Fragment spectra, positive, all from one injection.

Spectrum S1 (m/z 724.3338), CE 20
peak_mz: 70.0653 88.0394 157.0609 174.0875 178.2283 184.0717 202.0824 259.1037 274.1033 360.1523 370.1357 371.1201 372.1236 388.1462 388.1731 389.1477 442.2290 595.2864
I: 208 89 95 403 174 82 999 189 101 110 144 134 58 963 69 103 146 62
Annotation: Small ions: 174.0875 C6H12N3O3+, 157.0609 C6H9N2O3+, 88.0394 C3H6NO2+, 70.0653 C4H8N+. No confident formula. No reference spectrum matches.

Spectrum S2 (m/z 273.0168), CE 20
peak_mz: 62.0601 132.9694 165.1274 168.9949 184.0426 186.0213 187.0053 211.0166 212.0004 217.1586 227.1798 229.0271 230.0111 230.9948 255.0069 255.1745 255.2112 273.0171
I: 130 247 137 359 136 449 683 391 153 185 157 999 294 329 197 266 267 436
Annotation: Probably not a sample metabolite as such: iron adduct ion, FeC8H13N2O5+. (p = 0.88).

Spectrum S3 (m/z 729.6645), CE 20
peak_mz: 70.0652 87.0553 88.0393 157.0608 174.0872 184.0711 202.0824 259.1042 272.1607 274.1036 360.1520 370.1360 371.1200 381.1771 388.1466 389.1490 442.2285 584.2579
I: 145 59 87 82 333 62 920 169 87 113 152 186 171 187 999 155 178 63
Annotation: Small ions: 174.0872 C6H12N3O3+, 157.0608 C6H9N2O3+, 88.0393 C3H6NO2+, 87.0553 C3H7N2O+, 70.0652 C4H8N+. No confident formula. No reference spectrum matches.

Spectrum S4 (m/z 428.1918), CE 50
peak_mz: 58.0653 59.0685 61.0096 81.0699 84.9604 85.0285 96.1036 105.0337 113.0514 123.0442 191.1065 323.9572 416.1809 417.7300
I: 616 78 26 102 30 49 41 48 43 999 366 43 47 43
assignment: [C3H8N+] - - [C6H9+] - [C4H5O2+] - [C7H5O+] - [C7H7O2+] [C12H15O2+] - - -
Annotation: Tentative composition C20H30NO9+. A better scan would help confirm this. (p = 0.79).

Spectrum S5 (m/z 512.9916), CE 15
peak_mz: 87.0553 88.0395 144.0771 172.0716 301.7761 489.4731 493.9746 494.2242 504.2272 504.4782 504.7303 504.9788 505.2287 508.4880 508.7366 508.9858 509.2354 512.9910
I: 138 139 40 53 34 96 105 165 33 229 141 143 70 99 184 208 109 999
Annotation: Small ions: 172.0716 C6H10N3O3+, 144.0771 C5H10N3O2+, 88.0395 C3H6NO2+, 87.0553 C3H7N2O+. No confident formula. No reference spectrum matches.

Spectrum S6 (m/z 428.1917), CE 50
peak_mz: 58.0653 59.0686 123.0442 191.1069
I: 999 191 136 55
assignment: [C3H8N+] - [C7H7O2+] [C12H15O2+]
Annotation: Tentative composition C20H30NO9+. A better scan would help confirm this. (p = 0.79).

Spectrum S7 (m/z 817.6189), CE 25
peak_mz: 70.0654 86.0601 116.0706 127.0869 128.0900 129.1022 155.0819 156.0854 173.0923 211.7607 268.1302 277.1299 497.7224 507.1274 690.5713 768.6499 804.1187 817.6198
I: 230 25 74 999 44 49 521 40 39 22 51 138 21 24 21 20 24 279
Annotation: Small ions: 155.0819 C7H11N2O2+, 127.0869 C6H11N2O+, 116.0706 C5H10NO2+, 70.0654 C4H8N+. No confident formula. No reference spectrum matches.

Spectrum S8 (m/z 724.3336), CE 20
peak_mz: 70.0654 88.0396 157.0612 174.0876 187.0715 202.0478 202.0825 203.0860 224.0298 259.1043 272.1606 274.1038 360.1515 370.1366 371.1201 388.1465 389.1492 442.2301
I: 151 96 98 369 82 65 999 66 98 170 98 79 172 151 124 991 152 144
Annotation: Small ions: 174.0876 C6H12N3O3+, 157.0612 C6H9N2O3+, 88.0396 C3H6NO2+, 70.0654 C4H8N+. No confident formula. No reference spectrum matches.

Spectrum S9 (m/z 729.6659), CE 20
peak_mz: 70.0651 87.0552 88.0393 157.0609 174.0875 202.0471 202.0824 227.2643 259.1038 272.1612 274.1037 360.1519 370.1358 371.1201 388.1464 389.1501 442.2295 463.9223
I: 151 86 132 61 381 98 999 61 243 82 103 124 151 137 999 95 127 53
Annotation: Small ions: 174.0875 C6H12N3O3+, 157.0609 C6H9N2O3+, 88.0393 C3H6NO2+, 87.0552 C3H7N2O+, 70.0651 C4H8N+. No confident formula. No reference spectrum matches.

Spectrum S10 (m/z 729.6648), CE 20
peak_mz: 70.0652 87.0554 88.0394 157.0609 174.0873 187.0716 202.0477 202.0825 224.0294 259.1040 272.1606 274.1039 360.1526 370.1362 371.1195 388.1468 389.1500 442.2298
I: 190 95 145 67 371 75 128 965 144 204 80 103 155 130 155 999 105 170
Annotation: Small ions: 174.0873 C6H12N3O3+, 157.0609 C6H9N2O3+, 88.0394 C3H6NO2+, 87.0554 C3H7N2O+, 70.0652 C4H8N+. No confident formula. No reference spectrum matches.

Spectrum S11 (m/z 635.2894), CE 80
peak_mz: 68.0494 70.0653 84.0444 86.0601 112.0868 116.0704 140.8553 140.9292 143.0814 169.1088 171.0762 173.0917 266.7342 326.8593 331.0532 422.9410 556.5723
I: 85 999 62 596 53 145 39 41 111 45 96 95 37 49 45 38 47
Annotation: Small ions: 171.0762 C7H11N2O3+, 143.0814 C6H11N2O2+, 116.0704 C5H10NO2+, 112.0868 C5H10N3+, 86.0601 C4H8NO+, 84.0444 C4H6NO+, 70.0653 C4H8N+, 68.0494 C4H6N+. No confident formula. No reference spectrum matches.

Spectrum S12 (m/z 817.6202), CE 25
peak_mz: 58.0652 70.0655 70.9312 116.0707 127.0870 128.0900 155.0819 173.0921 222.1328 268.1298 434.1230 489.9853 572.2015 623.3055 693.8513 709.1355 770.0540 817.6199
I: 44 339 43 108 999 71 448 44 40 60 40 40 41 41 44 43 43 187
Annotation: Small ions: 155.0819 C7H11N2O2+, 127.0870 C6H11N2O+, 116.0707 C5H10NO2+, 70.0655 C4H8N+. No confident formula. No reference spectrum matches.

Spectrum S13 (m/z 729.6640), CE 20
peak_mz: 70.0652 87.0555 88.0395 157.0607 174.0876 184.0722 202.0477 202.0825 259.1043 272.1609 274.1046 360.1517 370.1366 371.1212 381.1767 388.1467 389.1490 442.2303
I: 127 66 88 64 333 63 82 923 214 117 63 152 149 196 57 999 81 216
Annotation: Small ions: 174.0876 C6H12N3O3+, 157.0607 C6H9N2O3+, 88.0395 C3H6NO2+, 87.0555 C3H7N2O+, 70.0652 C4H8N+. No confident formula. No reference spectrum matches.

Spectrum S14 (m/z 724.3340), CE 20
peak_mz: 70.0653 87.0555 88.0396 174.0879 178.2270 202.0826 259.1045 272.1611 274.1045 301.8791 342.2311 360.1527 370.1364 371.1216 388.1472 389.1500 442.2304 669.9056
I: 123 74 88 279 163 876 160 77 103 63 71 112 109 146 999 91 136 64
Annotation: Small ions: 174.0879 C6H12N3O3+, 88.0396 C3H6NO2+, 87.0555 C3H7N2O+, 70.0653 C4H8N+. No confident formula. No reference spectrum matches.

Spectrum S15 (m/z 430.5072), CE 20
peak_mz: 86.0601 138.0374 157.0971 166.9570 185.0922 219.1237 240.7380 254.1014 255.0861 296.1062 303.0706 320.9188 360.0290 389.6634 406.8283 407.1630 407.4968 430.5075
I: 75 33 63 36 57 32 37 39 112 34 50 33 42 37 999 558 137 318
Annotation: Small ions: 157.0971 C7H13N2O2+, 86.0601 C4H8NO+. No confident formula. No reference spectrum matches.

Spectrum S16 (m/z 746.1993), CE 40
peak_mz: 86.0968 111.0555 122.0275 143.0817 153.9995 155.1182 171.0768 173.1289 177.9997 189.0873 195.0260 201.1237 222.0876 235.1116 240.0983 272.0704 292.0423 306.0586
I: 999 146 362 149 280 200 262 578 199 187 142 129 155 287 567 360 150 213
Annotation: Small ions: 173.1289 C8H17N2O2+, 171.0768 C7H11N2O3+, 155.1182 C8H15N2O+, 143.0817 C6H11N2O2+, 111.0555 C5H7N2O+, 86.0968 C5H12N+. No confident formula. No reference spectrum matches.

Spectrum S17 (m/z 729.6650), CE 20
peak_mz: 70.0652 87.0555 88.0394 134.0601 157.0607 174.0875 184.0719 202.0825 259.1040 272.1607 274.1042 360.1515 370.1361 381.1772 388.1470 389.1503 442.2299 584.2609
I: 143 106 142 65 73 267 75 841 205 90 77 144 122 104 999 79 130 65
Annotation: Small ions: 174.0875 C6H12N3O3+, 157.0607 C6H9N2O3+, 88.0394 C3H6NO2+, 87.0555 C3H7N2O+, 70.0652 C4H8N+. No confident formula. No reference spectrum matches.

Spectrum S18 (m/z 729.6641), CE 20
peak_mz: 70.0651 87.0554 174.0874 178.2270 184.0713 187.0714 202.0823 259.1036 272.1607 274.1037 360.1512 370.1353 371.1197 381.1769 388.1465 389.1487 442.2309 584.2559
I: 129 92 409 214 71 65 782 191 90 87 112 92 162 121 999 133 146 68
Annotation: Small ions: 174.0874 C6H12N3O3+, 87.0554 C3H7N2O+, 70.0651 C4H8N+. No confident formula. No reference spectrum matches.

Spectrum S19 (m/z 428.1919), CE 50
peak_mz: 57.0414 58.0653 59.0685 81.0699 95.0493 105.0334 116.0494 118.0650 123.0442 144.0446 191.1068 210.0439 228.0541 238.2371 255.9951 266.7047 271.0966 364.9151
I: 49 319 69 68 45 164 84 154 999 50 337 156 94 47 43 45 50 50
assignment: - [C3H8N+] - [C6H9+] [C6H7O+] [C7H5O+] [C8H6N+] [C8H8N+] [C7H7O2+] [C9H6NO+] [C12H15O2+] - - - - - - -
Annotation: Tentative composition C20H30NO9+. A better scan would help confirm this. (p = 0.79).

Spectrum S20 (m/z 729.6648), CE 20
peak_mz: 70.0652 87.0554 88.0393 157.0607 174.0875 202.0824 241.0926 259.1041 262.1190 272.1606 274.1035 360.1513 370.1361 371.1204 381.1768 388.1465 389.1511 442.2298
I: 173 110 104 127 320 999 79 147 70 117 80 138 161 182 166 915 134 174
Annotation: Small ions: 174.0875 C6H12N3O3+, 157.0607 C6H9N2O3+, 88.0393 C3H6NO2+, 87.0554 C3H7N2O+, 70.0652 C4H8N+. No confident formula. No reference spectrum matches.

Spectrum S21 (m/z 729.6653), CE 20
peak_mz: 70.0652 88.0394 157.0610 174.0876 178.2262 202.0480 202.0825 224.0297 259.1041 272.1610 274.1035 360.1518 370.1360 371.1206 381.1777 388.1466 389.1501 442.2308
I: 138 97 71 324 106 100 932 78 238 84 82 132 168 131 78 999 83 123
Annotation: Small ions: 174.0876 C6H12N3O3+, 157.0610 C6H9N2O3+, 88.0394 C3H6NO2+, 70.0652 C4H8N+. No confident formula. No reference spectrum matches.

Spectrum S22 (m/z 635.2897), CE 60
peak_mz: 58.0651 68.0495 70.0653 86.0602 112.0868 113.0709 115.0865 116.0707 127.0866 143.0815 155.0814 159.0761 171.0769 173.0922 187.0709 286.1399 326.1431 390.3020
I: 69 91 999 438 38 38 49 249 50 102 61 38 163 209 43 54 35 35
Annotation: Small ions: 173.0922 C7H13N2O3+, 171.0769 C7H11N2O3+, 155.0814 C7H11N2O2+, 143.0815 C6H11N2O2+, 127.0866 C6H11N2O+, 116.0707 C5H10NO2+, 86.0602 C4H8NO+, 70.0653 C4H8N+, 68.0495 C4H6N+, 58.0651 C3H8N+. No confident formula. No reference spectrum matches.

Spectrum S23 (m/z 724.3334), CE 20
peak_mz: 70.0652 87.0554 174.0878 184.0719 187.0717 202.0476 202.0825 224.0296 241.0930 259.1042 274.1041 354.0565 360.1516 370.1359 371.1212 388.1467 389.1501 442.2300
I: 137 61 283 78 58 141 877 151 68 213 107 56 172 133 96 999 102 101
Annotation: Small ions: 174.0878 C6H12N3O3+, 87.0554 C3H7N2O+, 70.0652 C4H8N+. No confident formula. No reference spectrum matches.

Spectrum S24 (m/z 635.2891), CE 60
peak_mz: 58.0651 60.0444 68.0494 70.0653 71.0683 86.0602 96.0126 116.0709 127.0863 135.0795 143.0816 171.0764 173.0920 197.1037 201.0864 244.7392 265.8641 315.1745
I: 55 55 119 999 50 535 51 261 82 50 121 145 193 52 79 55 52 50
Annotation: Small ions: 173.0920 C7H13N2O3+, 171.0764 C7H11N2O3+, 143.0816 C6H11N2O2+, 116.0709 C5H10NO2+, 86.0602 C4H8NO+, 70.0653 C4H8N+, 68.0494 C4H6N+, 60.0444 C2H6NO+, 58.0651 C3H8N+. No confident formula. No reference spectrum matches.

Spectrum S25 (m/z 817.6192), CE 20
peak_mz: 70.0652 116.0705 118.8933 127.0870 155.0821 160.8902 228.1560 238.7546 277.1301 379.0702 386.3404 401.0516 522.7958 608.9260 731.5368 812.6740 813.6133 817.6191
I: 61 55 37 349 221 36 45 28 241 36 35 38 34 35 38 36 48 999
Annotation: Small ions: 155.0821 C7H11N2O2+, 127.0870 C6H11N2O+, 116.0705 C5H10NO2+, 70.0652 C4H8N+. No confident formula. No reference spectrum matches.

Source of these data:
Study organism: Homo sapiens
Project: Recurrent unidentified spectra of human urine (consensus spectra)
